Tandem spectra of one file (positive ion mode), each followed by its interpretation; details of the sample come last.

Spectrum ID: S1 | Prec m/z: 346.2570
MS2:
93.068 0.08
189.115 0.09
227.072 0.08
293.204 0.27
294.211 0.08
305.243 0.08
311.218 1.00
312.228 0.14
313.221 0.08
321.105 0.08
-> Tentative composition C18H36NO5+. A better scan would help confirm this. Elutes at 3.8 min.

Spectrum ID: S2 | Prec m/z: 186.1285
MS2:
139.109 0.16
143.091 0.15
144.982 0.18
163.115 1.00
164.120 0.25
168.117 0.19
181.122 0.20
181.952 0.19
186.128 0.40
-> Precursor loses H2O to 168.117. No confident formula. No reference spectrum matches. Elutes at 3.8 min.

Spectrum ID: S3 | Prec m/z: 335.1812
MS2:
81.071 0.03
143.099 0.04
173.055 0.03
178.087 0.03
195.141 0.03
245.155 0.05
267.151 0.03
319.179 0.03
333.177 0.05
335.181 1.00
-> Tentative composition C17H28NaO5+. A better scan would help confirm this. Elutes at 3.9 min.

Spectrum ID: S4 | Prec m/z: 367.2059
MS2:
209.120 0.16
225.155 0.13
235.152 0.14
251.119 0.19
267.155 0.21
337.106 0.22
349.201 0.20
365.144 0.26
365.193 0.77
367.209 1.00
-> Tentative composition C18H32NaO6+. A better scan would help confirm this. Elutes at 3.9 min.

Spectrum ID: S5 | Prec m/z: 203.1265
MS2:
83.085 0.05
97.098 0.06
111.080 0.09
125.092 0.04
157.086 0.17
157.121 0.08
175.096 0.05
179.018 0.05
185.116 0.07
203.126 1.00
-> C10H19O4+; most likely C10H18O4 as [M+H]+. No structure assigned. A better scan would help confirm this. Confidence 0.87. Elutes at 3.9 min.
Assigned peaks: 83.085 C6H11+; 111.080 C7H11O+; 157.086 C8H13O3+; 175.096 C8H15O4+; 185.116 C10H17O3+; 203.126 C10H19O4+ precursor

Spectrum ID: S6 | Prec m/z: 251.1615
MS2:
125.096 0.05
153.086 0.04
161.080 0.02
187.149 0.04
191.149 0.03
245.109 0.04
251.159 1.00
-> Tentative composition C13H24NaO3+. A better scan would help confirm this. Elutes at 3.9 min.

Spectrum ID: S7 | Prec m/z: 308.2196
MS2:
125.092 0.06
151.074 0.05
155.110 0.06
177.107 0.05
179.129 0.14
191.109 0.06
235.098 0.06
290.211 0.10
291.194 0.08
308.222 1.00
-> Ion formula C18H30NO3+; adduct and structure open. A better scan would help confirm this. Elutes at 3.9 min.

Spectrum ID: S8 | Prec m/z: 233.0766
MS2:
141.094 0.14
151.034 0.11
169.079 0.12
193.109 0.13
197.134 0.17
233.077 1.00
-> Ion formula C11H14NaO4+; adduct and structure open. A better scan would help confirm this. Elutes at 3.9 min.

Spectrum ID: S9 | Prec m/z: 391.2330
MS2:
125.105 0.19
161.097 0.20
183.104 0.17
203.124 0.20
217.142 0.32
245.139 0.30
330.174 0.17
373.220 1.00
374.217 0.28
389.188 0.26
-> Ion formula C19H35O8+; adduct and structure open. A better scan would help confirm this. Elutes at 3.9 min.

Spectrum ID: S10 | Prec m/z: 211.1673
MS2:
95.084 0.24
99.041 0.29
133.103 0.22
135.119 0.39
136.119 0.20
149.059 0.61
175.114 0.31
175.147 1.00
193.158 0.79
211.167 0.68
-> Ion formula C13H23O2+; adduct and structure open. A better scan would help confirm this. Much of the strong signal is not assigned to this ion. Elutes at 3.9 min.

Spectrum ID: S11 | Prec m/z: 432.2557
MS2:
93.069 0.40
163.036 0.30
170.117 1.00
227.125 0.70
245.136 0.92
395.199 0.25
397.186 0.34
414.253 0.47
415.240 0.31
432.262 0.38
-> No confident formula. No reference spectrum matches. Elutes at 3.9 min.

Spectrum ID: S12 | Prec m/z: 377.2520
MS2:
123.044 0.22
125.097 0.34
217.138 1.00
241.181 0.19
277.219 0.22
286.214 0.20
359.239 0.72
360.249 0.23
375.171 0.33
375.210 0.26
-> Precursor loses H2O to 359.239. By mass alone: 125.097 C8H13O+. No confident formula. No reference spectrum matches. Elutes at 4.0 min.

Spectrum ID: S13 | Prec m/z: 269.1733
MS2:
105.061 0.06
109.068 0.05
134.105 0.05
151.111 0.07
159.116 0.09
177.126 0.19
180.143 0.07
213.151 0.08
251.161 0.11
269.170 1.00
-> No confident formula. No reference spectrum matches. Elutes at 4.0 min.

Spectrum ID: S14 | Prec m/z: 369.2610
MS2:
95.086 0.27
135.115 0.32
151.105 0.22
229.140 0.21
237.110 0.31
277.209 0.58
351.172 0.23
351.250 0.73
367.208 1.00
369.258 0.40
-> Tentative composition C21H37O5+. A better scan would help confirm this. Much of the strong signal is not assigned to this ion. Elutes at 4.0 min.

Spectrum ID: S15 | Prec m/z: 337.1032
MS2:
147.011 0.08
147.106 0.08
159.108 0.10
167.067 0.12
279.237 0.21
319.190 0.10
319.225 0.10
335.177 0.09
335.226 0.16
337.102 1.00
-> Tentative composition C18H18NaO5+. This ion alone may not settle the call. Elutes at 4.0 min.

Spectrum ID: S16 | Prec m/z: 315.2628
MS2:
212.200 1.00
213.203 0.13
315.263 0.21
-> Tentatively 2-[3-(decanoylamino)propyl-dimethylazaniumyl]acetate, CCCCCCCCCC(=O)NCCC[N+](C)(C)CC(=O)[O-] (C17H34N2O3, [M+H]+). Confidence 0.54. Elutes at 4.0 min.
Possible structures for C17H34N2O3 [M+H]+ (probability): 2-[3-(decanoylamino)propyl-dimethylazaniumyl]acetate, CCCCCCCCCC(=O)NCCC[N+](C)(C)CC(=O)[O-] (0.54); none of these (0.46)
Assigned peaks: 212.200 C13H26NO+; 315.263 C17H35N2O3+ precursor

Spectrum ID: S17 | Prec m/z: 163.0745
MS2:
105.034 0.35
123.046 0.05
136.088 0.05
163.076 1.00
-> C10H11O2+; most likely C10H10O2 as [M+H]+. No structure assigned. Confidence 0.87. Elutes at 4.0 min.
Possible structures for C10H10O2 [M+H]+ (probability): Allyl benzoate, C=CCOC(=O)c1ccccc1 (0.35); 4-methylidene-3-prop-1-en-2-yloxycyclohexa-2,5-dien-1-one, C=C(C)OC1=CC(=O)C=CC1=C (0.11); prop-1-en-2-yl benzoate, C=C(C)OC(=O)c1ccccc1 (0.10); none of these (0.44)
Assigned peaks: 105.034 C7H5O+; 163.076 C10H11O2+ precursor

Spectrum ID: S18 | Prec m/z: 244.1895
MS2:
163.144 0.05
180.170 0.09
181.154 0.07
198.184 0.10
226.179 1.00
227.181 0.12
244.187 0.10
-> C13H26NO3+; most likely C13H25NO3 as [M+H]+. No structure assigned. A better scan would help confirm this. Confidence 0.93. Elutes at 4.1 min.
Assigned peaks: 198.184 C12H24NO+; 226.179 C13H24NO2+

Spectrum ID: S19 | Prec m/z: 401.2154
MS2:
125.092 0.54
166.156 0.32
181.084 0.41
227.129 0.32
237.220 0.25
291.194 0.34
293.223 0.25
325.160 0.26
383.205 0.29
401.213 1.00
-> Tentative composition C20H33O8+. This ion alone may not settle the call. Much of the strong signal is not assigned to this ion. Elutes at 4.1 min.

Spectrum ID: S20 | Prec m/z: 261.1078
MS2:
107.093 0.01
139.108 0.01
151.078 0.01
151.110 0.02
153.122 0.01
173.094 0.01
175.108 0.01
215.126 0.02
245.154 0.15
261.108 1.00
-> Tentative composition C13H18NaO4+. A better scan would help confirm this. Elutes at 4.1 min.

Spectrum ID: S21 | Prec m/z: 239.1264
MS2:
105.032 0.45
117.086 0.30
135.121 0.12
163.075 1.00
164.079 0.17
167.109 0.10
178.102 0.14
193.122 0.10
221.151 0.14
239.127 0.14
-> C13H19O4+; most likely C13H18O4 as [M+H]+. No structure assigned. A better scan would help confirm this. Confidence 0.92. Elutes at 4.1 min.
Assigned peaks: 105.032 C7H5O+; 163.075 C10H11O2+; 193.122 C12H17O2+; 239.127 C13H19O4+ precursor

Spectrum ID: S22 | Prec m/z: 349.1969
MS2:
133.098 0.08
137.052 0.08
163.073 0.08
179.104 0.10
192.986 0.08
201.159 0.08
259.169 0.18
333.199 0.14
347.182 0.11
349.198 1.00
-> Tentative composition C18H30NaO5+. A better scan would help confirm this. Elutes at 4.1 min.

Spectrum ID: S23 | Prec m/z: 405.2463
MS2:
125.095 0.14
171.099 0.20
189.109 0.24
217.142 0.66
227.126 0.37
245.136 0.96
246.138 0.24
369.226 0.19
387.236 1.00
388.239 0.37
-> Tentative composition C20H37O8+. Elutes at 4.1 min.
Assigned peaks: 125.095 C8H13O+; 217.142 C11H21O4+; 227.126 C12H19O4+; 369.226 C20H33O6+; 387.236 C20H35O7+

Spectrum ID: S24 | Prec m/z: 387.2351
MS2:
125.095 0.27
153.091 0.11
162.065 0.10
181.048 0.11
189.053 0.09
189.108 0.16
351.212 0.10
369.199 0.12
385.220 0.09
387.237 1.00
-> Tentative composition C20H35O7+. This ion alone may not settle the call. Elutes at 4.1 min.

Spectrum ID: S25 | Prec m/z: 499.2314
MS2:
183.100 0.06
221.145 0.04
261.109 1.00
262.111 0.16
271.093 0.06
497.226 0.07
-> Tentative composition C26H36NaO8+. A better scan would help confirm this. Confidence 0.86. Elutes at 4.1 min.
Assigned peaks: 261.109 C13H18NaO4+; 271.093 C14H16NaO4+

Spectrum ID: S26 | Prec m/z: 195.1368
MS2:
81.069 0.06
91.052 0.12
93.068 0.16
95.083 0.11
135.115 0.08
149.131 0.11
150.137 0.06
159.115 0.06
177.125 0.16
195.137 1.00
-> Ion formula C12H19O2+; adduct and structure open. A better scan would help confirm this. Elutes at 4.2 min.

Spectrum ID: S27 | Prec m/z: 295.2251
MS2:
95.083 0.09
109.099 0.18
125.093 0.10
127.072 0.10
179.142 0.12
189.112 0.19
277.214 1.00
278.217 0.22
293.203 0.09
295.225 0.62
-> Ion formula C18H31O3+; adduct and structure open. Confidence 0.98. Elutes at 4.2 min.
Assigned peaks: 179.142 C12H19O+; 277.214 C18H29O2+; 295.225 C18H31O3+ precursor

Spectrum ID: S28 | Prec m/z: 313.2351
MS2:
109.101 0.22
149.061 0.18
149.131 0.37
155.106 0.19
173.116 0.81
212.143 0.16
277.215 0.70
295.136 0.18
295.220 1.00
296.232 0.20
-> Tentative composition C18H33O4+. Confidence 0.87. Elutes at 4.2 min.
Assigned peaks: 109.101 C8H13+; 149.131 C11H17+; 155.106 C9H15O2+; 173.116 C9H17O3+; 277.215 C18H29O2+

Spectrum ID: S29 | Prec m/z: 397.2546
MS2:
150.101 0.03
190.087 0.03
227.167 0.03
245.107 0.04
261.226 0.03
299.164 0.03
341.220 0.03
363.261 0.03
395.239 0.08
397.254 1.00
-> Tentative composition C20H38NaO6+. This ion alone may not settle the call. Elutes at 4.2 min.

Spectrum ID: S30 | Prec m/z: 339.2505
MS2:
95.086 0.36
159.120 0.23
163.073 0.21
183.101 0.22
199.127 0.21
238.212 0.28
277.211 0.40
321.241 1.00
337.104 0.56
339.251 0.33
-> Ion formula C20H35O4+; adduct and structure open. A better scan would help confirm this. Much of the strong signal is not assigned to this ion. Elutes at 4.2 min.

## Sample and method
Organism: Homo sapiens
Mass spectrometer: maXis
Study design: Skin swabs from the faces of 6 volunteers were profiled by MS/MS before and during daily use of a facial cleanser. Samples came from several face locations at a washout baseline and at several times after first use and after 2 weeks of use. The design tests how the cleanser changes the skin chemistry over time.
Preparation in this study: Skin swabs from face locations; LC-MS/MS on a maXis QTOF instrument.
Treatment: Colgate facial cleanser
Material: facial skin swab
Time: day 1, 0 hours after first use
Data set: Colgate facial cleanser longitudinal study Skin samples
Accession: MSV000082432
